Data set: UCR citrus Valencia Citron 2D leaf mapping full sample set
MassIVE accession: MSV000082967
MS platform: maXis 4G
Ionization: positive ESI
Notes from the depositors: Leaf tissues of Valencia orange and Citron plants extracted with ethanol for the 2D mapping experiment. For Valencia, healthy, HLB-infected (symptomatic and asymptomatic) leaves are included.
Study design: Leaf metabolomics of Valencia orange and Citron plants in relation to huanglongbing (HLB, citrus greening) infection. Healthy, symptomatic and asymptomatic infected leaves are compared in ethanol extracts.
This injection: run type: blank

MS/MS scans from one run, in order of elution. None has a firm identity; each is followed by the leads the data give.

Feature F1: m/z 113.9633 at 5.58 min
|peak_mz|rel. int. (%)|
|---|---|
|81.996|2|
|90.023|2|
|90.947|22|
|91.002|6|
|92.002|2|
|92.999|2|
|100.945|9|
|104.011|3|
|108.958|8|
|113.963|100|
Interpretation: Reads as inorganic or metal-containing ion. Confidence 0.80.

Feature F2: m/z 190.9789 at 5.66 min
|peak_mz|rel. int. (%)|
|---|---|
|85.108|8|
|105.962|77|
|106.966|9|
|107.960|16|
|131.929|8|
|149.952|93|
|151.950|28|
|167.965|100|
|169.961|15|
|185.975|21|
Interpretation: Reads as inorganic or metal-containing ion. Confidence 0.80.

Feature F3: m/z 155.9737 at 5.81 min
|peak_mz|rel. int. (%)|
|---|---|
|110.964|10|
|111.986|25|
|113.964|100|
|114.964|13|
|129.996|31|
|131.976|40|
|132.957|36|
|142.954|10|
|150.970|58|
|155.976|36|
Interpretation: Reads as inorganic or metal-containing ion. Confidence 0.80.

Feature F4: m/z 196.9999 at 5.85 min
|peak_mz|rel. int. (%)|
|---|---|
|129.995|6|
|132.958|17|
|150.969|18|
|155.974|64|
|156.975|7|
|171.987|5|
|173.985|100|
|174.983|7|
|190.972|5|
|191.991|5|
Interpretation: Reads as inorganic or metal-containing ion. Confidence 0.80.

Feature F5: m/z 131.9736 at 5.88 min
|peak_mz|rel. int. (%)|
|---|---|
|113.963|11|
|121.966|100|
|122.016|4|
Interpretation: Likely iron adduct ion: FeC2H6NO2+. Confidence 0.97.

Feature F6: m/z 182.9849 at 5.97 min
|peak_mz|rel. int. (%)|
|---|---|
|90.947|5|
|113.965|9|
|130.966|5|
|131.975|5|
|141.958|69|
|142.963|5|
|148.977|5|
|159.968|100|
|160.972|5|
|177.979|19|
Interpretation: Reads as inorganic or metal-containing ion. Confidence 0.80.

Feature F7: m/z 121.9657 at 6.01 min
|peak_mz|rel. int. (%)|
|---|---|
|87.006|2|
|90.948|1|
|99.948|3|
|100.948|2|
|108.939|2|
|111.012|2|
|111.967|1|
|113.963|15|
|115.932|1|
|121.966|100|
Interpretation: Reads as inorganic or metal-containing ion. Confidence 0.80.

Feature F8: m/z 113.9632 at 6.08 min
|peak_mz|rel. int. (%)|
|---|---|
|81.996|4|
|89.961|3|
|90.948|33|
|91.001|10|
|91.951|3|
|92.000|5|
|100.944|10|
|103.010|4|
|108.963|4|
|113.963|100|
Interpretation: Reads as inorganic or metal-containing ion. This scan alone may not settle the call. Confidence 0.77.

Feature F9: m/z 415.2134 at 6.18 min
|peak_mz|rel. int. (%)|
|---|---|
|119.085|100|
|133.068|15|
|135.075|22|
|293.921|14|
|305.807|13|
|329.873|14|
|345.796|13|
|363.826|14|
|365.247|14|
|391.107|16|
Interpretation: Composition C24H31O6+; not identified further. This scan alone may not settle the call. Some main peaks are unassigned, so the spectrum may be mixed.

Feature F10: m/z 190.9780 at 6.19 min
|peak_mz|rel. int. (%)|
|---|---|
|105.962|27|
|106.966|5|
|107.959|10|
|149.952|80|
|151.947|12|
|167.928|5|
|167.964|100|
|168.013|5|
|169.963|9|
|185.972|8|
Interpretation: Reads as inorganic or metal-containing ion. Confidence 0.80.

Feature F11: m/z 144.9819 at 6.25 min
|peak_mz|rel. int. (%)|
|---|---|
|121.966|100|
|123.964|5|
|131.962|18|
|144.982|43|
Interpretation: Reads as inorganic or metal-containing ion. Confidence 0.80.

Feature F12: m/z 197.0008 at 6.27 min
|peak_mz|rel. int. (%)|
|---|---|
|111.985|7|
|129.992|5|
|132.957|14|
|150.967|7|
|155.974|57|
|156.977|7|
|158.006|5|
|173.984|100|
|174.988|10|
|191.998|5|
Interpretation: Reads as inorganic or metal-containing ion. Confidence 0.80.

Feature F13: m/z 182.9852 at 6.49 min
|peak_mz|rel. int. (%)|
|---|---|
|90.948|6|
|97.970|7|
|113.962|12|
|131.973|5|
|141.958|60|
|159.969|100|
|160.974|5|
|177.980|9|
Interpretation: Reads as inorganic or metal-containing ion. Confidence 0.80.

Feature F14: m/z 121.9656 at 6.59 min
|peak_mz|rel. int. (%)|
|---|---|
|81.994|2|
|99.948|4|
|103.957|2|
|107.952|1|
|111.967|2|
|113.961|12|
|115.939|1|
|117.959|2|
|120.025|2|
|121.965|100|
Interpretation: Reads as inorganic or metal-containing ion. This scan alone may not settle the call. Confidence 0.78.

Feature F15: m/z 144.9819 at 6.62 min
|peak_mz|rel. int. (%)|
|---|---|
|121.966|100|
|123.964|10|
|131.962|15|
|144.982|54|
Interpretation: Reads as inorganic or metal-containing ion. Confidence 0.80.

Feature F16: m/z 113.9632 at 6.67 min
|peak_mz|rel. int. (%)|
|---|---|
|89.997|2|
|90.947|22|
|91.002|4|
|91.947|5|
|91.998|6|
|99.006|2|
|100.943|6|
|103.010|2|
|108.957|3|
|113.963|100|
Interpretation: Reads as inorganic or metal-containing ion. This scan alone may not settle the call. Confidence 0.78.

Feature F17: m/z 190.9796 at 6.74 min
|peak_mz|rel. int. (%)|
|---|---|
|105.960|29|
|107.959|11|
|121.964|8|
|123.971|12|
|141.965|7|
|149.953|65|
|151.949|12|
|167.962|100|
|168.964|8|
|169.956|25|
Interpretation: Reads as inorganic or metal-containing ion. Confidence 0.80.

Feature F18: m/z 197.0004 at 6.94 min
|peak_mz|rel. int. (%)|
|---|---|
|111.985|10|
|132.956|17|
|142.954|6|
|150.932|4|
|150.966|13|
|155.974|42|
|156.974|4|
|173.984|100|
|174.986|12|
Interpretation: Reads as inorganic or metal-containing ion. Confidence 0.80.

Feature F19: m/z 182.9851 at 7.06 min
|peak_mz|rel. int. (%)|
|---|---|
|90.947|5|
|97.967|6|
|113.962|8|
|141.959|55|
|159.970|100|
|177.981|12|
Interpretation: Reads as inorganic or metal-containing ion. Confidence 0.80.

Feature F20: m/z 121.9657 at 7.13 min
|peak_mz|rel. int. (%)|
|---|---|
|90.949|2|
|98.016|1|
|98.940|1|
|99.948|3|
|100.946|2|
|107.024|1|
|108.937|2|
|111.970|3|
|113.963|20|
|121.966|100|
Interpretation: Reads as inorganic or metal-containing ion. This scan alone may not settle the call. Confidence 0.78.

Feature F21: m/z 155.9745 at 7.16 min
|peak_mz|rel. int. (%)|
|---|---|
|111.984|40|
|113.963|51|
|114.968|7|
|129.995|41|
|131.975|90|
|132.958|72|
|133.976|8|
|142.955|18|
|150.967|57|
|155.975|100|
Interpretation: Reads as inorganic or metal-containing ion. Confidence 0.80.

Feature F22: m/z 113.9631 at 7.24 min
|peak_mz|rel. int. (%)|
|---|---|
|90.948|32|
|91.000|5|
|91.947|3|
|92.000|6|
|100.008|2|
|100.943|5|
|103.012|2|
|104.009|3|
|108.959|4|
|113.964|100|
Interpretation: Reads as inorganic or metal-containing ion. This scan alone may not settle the call. Confidence 0.75.

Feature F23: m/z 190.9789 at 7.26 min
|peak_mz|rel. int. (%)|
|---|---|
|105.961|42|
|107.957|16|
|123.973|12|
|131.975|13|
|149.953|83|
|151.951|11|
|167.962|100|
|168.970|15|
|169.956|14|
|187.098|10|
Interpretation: Reads as inorganic or metal-containing ion. Confidence 0.80.

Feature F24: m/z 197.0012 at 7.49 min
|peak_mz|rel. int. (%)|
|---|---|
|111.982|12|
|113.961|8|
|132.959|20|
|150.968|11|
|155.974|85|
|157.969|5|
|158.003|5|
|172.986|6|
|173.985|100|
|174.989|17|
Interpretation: Reads as inorganic or metal-containing ion. Confidence 0.80.

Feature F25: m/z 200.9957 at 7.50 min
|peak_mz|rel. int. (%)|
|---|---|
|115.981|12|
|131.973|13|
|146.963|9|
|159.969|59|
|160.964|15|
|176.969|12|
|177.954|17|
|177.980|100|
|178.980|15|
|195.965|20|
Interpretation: Reads as inorganic or metal-containing ion. Confidence 0.80.

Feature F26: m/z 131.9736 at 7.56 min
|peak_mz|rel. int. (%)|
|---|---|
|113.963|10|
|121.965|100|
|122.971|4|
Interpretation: Reads as inorganic or metal-containing ion. Confidence 0.80.

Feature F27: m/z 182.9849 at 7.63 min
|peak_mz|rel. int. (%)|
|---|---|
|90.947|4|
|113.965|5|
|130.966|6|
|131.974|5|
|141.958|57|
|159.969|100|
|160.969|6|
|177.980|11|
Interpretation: Reads as inorganic or metal-containing ion. Confidence 0.80.

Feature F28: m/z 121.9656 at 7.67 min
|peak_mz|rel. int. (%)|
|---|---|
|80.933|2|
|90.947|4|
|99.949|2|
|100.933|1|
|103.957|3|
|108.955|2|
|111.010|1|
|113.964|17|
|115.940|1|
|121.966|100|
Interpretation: Reads as inorganic or metal-containing ion. Confidence 0.80.

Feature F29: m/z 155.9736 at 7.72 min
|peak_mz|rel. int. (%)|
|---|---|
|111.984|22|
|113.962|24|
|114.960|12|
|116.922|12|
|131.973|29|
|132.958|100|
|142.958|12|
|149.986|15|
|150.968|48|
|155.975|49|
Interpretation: Reads as inorganic or metal-containing ion. Confidence 0.80.

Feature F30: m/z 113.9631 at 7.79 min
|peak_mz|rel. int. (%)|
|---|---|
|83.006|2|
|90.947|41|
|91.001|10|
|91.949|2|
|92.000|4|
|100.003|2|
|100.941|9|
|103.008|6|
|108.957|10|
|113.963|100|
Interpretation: Reads as inorganic or metal-containing ion. This scan alone may not settle the call. Confidence 0.77.
